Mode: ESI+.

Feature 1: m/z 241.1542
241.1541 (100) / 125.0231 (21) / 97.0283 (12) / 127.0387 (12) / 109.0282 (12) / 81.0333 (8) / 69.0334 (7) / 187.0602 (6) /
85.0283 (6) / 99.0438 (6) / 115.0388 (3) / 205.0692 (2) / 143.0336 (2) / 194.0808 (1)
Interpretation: Tentative composition C12H21N2O3+. Retention time: 1.5 min.

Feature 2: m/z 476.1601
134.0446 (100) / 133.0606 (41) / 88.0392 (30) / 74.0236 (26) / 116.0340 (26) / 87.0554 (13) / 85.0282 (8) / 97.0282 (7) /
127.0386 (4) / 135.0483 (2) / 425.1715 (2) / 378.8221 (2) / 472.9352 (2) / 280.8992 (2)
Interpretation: Ranked ion formulas (unconfirmed): C29H22N3O4+ 0.08. By mass alone: 116.0340 C4H6NO3+, 88.0392 C3H6NO2+, 87.0554 C3H7N2O+, 85.0282 C4H5O2+, 74.0236 C2H4NO2+. Retention time: 1.4 min.

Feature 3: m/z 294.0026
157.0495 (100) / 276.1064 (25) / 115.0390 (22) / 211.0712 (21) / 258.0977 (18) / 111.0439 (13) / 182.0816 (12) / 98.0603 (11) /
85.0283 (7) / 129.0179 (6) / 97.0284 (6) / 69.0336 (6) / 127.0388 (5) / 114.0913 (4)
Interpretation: By mass alone: 115.0390 C5H7O3+, 98.0603 C5H8NO+, 97.0284 C5H5O2+, 85.0283 C4H5O2+, 69.0336 C4H5O+. Retention time: 1.3 min.

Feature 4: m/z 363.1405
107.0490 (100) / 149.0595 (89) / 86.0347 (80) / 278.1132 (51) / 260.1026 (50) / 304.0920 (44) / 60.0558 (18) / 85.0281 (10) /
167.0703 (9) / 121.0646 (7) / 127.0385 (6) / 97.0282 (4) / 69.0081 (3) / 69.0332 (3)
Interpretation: By mass alone: 85.0281 C4H5O2+. Retention time: 1.6 min.

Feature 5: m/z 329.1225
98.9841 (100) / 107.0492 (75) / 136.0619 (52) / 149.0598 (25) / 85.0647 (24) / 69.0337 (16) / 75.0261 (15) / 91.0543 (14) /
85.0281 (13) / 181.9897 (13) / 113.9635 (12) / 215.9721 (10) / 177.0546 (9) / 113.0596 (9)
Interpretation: Neutral losses: C6H12O6 to 149.0598. By mass alone: 113.0596 C6H9O2+, 107.0492 C7H7O+, 91.0543 C7H7+, 85.0281 C4H5O2+, 69.0337 C4H5O+. Retention time: 1.7 min.

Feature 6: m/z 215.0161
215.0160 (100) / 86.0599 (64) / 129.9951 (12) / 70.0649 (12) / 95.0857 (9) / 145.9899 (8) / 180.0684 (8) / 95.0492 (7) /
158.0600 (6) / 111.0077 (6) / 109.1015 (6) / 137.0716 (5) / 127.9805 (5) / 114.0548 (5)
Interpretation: Unassigned. Retention time: 1.7 min.

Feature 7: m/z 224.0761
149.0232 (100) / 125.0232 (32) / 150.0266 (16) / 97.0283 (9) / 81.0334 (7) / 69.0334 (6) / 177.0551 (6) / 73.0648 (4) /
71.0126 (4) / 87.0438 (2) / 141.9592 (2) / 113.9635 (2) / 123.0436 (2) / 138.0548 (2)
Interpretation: Ion formula C7H14NO7+; adduct and structure open. Another ion of the same compound would help confirm this. Some main peaks are unassigned, so the spectrum may be mixed. Retention time: 1.5 min.

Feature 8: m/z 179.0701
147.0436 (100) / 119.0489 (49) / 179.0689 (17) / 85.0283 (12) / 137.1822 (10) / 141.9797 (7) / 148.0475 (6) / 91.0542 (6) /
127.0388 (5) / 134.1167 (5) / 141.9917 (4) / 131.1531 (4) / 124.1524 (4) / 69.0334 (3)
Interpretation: [M+H]+ of C10H10O3; probably Methyl 4-hydroxycinnamate, COC(=O)C=Cc1ccc(O)cc1 or a near isomer. Class: Cinnamic acids and derivatives. Retention time: 1.7 min.
Possible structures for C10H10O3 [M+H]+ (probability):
  Methyl 4-hydroxycinnamate, COC(=O)C=Cc1ccc(O)cc1 40%
  methyl (2E)-3-(3-hydroxyphenyl)acrylate, COC(=O)C=Cc1cccc(O)c1 4%
  other 56%

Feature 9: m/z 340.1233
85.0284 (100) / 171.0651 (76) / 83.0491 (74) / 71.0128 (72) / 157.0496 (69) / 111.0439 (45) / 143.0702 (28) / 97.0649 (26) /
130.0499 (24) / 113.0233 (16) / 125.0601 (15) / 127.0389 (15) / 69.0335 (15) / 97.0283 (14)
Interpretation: Tentative composition C12H22NO10+. Retention time: 1.7 min.

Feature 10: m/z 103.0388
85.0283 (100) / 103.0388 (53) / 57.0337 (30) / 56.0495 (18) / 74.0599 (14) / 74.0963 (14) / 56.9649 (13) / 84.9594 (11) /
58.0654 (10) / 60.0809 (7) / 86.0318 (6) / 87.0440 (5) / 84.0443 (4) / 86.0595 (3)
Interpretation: Tentative composition C4H7O3+. Retention time: 1.6 min.

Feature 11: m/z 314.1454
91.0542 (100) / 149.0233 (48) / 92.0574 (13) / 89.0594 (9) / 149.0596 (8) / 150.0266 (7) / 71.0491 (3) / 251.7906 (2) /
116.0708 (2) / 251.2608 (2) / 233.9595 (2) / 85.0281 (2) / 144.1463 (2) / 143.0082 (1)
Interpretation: Tentative composition C19H21O4+. The selected precursor is its M+1 isotope peak. Retention time: 1.8 min.

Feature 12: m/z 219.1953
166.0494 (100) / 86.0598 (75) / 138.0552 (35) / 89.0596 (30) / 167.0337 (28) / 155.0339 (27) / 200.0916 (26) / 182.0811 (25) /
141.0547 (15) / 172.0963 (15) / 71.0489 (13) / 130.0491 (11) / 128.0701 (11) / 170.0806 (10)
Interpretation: Tentative composition C12H27O3+. Some main peaks are unassigned, so the spectrum may be mixed. Retention time: 1.8 min.

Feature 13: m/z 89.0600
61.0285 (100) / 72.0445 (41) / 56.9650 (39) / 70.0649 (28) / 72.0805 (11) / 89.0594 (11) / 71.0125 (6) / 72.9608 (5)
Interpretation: Neutral losses: C2H4 to 61.0285. By mass alone: 61.0285 C2H5O2+. Retention time: 1.5 min.

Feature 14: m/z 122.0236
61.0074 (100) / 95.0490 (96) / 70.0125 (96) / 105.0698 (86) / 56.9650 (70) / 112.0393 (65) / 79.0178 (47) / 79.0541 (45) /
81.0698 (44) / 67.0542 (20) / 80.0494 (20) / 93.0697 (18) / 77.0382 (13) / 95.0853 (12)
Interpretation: Ion formula C6H4NO2+; adduct and structure open. Some main peaks are unassigned, so the spectrum may be mixed. Retention time: 1.7 min.

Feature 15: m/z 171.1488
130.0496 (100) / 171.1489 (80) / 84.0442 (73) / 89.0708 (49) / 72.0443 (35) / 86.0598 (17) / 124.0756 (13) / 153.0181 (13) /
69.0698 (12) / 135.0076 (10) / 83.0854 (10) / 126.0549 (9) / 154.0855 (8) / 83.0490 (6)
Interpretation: Tentative composition C9H19N2O+. Retention time: 1.8 min.

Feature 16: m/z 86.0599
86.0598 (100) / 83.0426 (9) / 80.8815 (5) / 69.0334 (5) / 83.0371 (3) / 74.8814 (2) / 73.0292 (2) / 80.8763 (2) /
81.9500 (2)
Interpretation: Ion formula C4H8NO+; adduct and structure open. Retention time: 1.7 min.

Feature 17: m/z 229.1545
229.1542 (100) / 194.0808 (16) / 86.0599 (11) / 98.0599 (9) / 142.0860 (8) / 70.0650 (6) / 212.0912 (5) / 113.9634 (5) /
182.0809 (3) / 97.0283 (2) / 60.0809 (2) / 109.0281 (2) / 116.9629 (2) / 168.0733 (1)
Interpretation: Fragments: 142.0860 C7H12NO2+, 98.0599 C5H8NO+, 86.0599 C4H8NO+. Tentative composition C11H21N2O3+. Retention time: 1.6 min.

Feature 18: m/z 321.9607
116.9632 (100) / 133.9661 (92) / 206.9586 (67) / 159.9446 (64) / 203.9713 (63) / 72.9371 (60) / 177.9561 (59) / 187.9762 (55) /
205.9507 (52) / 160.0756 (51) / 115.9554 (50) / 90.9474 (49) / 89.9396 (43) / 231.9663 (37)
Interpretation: Reads as inorganic or metal-containing ion. Retention time: 1.6 min.

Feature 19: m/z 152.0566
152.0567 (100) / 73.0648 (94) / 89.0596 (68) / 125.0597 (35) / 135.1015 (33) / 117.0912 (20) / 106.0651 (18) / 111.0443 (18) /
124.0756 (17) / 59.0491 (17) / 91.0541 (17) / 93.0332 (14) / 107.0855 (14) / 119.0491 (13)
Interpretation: Tentative composition C5H6N5O+. Some main peaks are unassigned, so the spectrum may be mixed. Retention time: 1.8 min.

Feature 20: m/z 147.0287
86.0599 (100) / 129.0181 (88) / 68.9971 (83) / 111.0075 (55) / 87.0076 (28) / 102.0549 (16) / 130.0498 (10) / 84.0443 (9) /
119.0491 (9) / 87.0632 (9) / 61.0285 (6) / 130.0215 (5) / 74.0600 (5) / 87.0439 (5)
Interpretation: Ion formula C5H7O5+; adduct and structure open. Possibly formed in the source. Retention time: 1.7 min.

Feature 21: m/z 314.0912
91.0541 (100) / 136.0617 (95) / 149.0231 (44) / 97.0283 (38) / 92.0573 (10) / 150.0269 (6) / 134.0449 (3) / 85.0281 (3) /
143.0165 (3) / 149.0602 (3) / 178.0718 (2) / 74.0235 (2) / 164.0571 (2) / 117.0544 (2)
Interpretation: Tentatively 5'-Deoxy-5'-(methylsulfinyl)adenosine, C[S+]([O-])CC1OC(n2cnc3c(N)ncnc32)C(O)C1O (C11H15N5O4S, [M+H]+). Retention time: 1.4 min.
Possible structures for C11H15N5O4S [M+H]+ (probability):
  5'-Deoxy-5'-(methylsulfinyl)adenosine, C[S+]([O-])CC1OC(n2cnc3c(N)ncnc32)C(O)C1O 60%
  other 40%

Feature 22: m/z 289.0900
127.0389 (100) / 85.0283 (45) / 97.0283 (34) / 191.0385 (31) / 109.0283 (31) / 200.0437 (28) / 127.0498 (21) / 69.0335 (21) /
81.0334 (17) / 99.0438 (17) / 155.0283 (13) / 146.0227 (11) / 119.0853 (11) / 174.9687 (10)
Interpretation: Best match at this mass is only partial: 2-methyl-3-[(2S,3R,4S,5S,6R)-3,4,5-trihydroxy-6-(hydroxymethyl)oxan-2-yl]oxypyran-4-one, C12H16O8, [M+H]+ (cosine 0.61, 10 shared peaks). By mass alone: 127.0498 C5H7N2O2+, 127.0389 C6H7O3+, 119.0853 C9H11+, 109.0283 C6H5O2+, 97.0283 C5H5O2+, 85.0283 C4H5O2+, 69.0335 C4H5O+. Retention time: 1.4 min.

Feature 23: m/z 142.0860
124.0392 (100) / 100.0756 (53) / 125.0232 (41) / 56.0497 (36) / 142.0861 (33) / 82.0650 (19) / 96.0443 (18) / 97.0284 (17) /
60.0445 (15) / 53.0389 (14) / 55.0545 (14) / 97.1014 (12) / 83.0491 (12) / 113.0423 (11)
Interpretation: Ion formula C7H12NO2+; adduct and structure open. Retention time: 1.7 min.
Possible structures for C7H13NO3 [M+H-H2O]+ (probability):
  C2:0 N-Acyl 5-aminovaleric acid, CC(=O)NCCCCC(=O)O 10%
  other 90%

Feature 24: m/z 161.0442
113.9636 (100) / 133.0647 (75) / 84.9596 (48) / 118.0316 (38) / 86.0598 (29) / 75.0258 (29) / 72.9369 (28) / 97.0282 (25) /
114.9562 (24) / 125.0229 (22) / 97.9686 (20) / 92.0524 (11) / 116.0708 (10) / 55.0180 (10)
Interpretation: Ion formula C6H9O5+; adduct and structure open. Some main peaks are unassigned, so the spectrum may be mixed. Retention time: 1.7 min.

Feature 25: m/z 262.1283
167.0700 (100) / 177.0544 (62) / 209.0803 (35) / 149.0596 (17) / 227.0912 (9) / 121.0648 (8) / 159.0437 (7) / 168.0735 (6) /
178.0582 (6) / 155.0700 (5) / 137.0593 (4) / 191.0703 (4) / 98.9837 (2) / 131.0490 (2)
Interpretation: Tentatively 1-(4-hydroxy-3,5-dimethoxyphenyl)propane-1,2,3-triol, COc1cc(C(O)C(O)CO)cc(OC)c1O (C11H16O6, [M+NH4]+). Class: Phenols. Retention time: 1.8 min.
Possible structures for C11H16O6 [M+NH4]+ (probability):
  1-(4-hydroxy-3,5-dimethoxyphenyl)propane-1,2,3-triol, COc1cc(C(O)C(O)CO)cc(OC)c1O 52%
  other 48%

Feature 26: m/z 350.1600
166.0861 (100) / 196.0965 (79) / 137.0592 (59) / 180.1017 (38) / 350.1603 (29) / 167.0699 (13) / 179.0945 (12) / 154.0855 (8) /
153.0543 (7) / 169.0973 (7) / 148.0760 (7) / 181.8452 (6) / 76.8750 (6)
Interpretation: Ranked ion formulas (unconfirmed): C18H24NO6+ 0.83. Assuming C18H24NO6+: peaks explained: 196.0965 C10H14NO3+, 180.1017 C10H14NO2+, 166.0861 C9H12NO2+, 137.0592 C8H9O2+. Retention time: 1.6 min.

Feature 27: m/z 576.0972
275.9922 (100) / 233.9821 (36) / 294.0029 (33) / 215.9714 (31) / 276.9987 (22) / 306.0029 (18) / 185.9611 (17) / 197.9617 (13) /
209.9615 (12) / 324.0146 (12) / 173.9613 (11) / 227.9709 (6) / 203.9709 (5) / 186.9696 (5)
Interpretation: Ranked ion formulas (unconfirmed): C17H28N3O15P2+ 0.25. Retention time: 1.3 min.

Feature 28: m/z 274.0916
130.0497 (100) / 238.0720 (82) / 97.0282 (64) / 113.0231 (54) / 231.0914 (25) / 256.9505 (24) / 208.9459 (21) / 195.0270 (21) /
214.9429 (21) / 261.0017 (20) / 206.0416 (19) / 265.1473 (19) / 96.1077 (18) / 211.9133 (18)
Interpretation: Peaks explained: 238.0720 C11H12NO5+, 130.0497 C5H8NO3+, 97.0282 C5H5O2+. Tentative composition C11H16NO7+. Retention time: 1.7 min.

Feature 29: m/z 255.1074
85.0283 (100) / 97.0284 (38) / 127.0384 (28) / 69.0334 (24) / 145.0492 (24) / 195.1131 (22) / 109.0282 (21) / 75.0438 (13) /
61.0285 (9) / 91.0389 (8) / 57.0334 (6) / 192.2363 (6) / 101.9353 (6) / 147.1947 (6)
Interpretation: Tentatively OCC(O)COC1OC(CO)C(O)C(O)C1O or a related isomer (C9H18O8, [M+H]+). Class: Glycerolipids. Retention time: 1.5 min.
Possible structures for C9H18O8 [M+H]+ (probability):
  OCC(O)COC1OC(CO)C(O)C(O)C1O 69%
  2-(alpha-galactosyl)glycerol, OCC(CO)OC1OC(CO)C(O)C(O)C1O 9%
  other 22%

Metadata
Organisms in the study include: Bacteria, Fungi
Acquired on: Q Exactive Plus
Method: reverse phase LC-MS/MS, Q Exactive Plus
Material: wood shavings extract
Extract: 50% methanol soak
Data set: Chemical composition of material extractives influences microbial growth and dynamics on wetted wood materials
Tags: metabolomics, built environment, wood
